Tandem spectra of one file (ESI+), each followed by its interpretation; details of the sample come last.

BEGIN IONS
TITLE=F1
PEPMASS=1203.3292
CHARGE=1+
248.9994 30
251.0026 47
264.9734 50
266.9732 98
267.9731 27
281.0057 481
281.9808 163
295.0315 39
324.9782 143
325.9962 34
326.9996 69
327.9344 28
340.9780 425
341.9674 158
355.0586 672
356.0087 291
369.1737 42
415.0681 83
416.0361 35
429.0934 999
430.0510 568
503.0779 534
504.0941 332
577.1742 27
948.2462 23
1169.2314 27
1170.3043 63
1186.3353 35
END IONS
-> Reads as siloxane background ion. This scan alone may not settle the call. Estimated probability 0.93. It comes off at 68.7 min.

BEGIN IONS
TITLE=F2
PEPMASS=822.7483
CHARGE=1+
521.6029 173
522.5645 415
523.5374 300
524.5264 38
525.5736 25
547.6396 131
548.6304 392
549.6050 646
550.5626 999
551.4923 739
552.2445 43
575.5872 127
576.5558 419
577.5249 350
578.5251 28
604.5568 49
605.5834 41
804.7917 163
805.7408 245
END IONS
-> Tentative composition C51H100NO6+. It comes off at 68.6 min.

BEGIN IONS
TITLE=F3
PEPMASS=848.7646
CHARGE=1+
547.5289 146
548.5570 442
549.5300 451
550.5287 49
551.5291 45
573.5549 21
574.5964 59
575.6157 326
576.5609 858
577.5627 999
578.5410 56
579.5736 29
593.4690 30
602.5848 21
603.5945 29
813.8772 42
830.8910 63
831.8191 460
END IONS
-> Tentative composition C53H102NO6+. It comes off at 68.7 min.

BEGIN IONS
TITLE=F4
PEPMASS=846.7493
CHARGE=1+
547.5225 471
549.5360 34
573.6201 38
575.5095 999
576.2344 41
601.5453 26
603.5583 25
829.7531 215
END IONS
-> Tentative composition C53H100NO6+. Estimated probability 0.51. It comes off at 68.8 min.
Annotated peaks: m/z 829.7531 C53H99NO5+•

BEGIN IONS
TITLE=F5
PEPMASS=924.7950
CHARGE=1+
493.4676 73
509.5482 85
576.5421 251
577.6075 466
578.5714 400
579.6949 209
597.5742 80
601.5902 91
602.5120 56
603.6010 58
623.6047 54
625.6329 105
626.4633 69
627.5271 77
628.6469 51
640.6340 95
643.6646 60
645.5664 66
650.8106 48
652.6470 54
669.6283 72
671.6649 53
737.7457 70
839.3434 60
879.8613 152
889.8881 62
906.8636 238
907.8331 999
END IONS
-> Tentative composition C59H106NO6+. It comes off at 68.4 min.

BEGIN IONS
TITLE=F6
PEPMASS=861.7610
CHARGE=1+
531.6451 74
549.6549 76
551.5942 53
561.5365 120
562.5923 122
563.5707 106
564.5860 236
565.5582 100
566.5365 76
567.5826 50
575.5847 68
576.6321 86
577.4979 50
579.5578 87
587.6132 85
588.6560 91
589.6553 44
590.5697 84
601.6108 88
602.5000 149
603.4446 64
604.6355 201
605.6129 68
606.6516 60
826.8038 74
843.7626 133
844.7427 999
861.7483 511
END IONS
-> Tentative composition C53H101N2O6+. Another ion of the same compound would help confirm this. It comes off at 68.8 min.

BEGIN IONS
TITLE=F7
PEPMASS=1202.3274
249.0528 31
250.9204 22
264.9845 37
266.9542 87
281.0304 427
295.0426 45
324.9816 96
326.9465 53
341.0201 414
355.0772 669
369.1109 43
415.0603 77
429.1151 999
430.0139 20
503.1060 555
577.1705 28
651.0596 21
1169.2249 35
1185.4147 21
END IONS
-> Reads as siloxane background ion. This scan alone may not settle the call. Estimated probability 0.93. It comes off at 68.8 min.

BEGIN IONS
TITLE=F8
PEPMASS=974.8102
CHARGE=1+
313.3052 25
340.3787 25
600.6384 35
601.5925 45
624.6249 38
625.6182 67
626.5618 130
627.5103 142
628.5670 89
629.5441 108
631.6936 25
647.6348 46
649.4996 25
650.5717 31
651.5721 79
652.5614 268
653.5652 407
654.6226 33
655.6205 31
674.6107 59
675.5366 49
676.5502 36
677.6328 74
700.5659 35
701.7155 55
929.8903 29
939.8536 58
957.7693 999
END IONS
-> Tentative composition C63H108NO6+. It comes off at 68.6 min.

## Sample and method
Organism or sample type: Mus musculus
Mass spectrometer: LTQ Orbitrap Velos Pro
Material: lung
Method: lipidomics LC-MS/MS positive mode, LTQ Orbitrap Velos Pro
Time: 2 days
Study: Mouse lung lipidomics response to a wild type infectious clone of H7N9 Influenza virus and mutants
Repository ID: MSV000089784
